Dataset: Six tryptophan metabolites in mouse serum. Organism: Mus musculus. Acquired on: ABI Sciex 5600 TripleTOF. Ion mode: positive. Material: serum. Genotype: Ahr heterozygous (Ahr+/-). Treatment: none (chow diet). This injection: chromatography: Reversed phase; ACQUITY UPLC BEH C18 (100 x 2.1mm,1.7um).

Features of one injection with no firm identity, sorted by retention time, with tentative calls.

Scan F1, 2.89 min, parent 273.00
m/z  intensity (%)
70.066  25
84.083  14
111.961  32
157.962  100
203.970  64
Likely inorganic or metal-containing ion. A better scan would help confirm this.

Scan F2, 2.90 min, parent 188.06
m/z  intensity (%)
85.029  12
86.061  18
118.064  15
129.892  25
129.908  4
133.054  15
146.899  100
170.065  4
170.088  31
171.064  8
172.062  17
Likely inorganic or metal-containing ion. A better scan would help confirm this.

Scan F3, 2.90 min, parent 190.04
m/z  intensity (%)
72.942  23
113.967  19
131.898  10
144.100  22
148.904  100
Likely inorganic or metal-containing ion. A better scan would help confirm this.

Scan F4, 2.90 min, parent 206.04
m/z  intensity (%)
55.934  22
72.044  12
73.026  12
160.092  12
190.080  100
Likely inorganic or metal-containing ion. A better scan would help confirm this.

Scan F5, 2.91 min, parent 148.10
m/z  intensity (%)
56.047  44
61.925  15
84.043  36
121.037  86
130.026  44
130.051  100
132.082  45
Likely inorganic or metal-containing ion. A better scan would help confirm this.

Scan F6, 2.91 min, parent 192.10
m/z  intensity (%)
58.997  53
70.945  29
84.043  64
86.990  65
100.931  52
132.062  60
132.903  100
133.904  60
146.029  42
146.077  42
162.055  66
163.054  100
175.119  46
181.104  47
Likely inorganic or metal-containing ion. A better scan would help confirm this.

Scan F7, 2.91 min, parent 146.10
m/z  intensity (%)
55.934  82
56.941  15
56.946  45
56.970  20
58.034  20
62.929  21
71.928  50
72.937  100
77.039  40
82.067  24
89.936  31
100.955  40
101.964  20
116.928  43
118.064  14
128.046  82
Likely inorganic or metal-containing ion. A better scan would help confirm this.

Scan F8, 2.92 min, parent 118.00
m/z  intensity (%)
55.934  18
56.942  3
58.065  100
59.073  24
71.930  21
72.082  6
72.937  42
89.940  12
Likely inorganic or metal-containing ion.

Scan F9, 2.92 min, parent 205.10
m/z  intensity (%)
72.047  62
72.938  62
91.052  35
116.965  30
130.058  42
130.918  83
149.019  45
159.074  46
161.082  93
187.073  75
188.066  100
Likely inorganic or metal-containing ion. A better scan would help confirm this.

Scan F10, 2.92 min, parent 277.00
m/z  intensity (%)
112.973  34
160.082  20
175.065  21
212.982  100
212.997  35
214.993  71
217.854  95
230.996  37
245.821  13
Likely inorganic or metal-containing ion. A better scan would help confirm this. The spectrum may be mixed.

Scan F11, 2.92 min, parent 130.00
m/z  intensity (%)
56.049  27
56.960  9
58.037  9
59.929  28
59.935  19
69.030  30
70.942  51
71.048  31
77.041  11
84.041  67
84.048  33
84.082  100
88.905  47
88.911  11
Likely inorganic or metal-containing ion. A better scan would help confirm this.

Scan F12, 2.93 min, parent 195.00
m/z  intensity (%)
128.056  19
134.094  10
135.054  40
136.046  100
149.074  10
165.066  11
Likely inorganic or metal-containing ion. A better scan would help confirm this.

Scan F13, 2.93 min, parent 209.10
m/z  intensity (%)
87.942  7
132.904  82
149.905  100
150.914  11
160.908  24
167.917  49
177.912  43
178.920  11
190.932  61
Likely inorganic or metal-containing ion.

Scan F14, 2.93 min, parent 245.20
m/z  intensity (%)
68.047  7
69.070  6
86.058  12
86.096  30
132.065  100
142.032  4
Likely inorganic or metal-containing ion. A better scan would help confirm this.

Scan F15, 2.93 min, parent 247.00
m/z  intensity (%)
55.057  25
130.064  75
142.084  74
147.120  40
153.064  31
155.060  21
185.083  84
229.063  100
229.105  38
Likely inorganic or metal-containing ion. A better scan would help confirm this.

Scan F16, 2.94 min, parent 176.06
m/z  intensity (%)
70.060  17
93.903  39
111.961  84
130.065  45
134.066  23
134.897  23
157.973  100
Likely inorganic or metal-containing ion. A better scan would help confirm this. The spectrum may be mixed.

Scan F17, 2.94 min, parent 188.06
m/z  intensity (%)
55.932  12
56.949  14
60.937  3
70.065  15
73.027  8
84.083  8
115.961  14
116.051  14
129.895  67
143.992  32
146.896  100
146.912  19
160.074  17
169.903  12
Likely inorganic or metal-containing ion. A better scan would help confirm this.

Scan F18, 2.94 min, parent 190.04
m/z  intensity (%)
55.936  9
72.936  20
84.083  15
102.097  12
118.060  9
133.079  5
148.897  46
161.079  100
Likely inorganic or metal-containing ion. A better scan would help confirm this.

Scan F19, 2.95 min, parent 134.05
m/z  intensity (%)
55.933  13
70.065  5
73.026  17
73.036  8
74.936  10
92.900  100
Likely inorganic or metal-containing ion.

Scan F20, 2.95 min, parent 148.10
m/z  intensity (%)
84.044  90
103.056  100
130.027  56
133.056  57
Likely inorganic or metal-containing ion. A better scan would help confirm this.

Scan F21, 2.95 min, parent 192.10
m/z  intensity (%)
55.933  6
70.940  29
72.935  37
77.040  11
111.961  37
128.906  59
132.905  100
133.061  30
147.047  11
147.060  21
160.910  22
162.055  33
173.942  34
Likely inorganic or metal-containing ion. A better scan would help confirm this.

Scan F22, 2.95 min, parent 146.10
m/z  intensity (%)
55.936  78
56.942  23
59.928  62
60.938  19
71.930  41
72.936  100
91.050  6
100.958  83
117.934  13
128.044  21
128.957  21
Likely inorganic or metal-containing ion.
